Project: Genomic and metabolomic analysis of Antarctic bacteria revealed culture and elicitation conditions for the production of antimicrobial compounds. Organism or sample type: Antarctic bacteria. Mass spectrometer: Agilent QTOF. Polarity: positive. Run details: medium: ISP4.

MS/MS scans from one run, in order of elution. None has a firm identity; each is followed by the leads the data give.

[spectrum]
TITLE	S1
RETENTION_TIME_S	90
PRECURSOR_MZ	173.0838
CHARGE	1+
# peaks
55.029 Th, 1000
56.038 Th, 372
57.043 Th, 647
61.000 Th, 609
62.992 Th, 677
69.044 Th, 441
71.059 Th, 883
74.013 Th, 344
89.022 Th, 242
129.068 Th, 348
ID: Small ions: 71.059 C3H7N2+, 69.044 C3H5N2+, 57.043 C2H5N2+, 55.029 C2H3N2+.

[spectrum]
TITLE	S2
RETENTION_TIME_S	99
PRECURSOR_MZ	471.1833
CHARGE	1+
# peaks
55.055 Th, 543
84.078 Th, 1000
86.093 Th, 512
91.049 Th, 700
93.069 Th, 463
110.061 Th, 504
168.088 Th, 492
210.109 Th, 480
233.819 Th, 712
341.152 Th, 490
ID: Small ions: 110.061 C6H8NO+, 55.055 C4H7+.

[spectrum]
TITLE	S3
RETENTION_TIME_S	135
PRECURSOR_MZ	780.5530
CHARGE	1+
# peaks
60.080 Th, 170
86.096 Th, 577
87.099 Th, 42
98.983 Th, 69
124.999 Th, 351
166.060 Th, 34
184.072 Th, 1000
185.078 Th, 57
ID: Best ion formula, uncertain: C42H80NNaO8P+. This ion alone may not settle the call.
Assigned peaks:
- 60.080 = C3H10N+
- 86.096 = C5H12N+

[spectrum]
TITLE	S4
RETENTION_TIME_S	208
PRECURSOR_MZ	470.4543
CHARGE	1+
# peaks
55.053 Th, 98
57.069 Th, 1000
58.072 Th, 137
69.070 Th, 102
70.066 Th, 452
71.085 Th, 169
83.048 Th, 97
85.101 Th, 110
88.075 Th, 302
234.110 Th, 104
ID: Ranked ion formulas (unconfirmed): C29H60NO3+ 0.67. Top candidate: [M+H]+ of C29H59NO3. Under C29H60NO3+: fragment formulas: 88.075 C4H10NO+, 85.101 C6H13+, 83.048 C5H7O+, 71.085 C5H11+, 70.066 C4H8N+, 69.070 C5H9+, 57.069 C4H9+, 55.053 C4H7+.
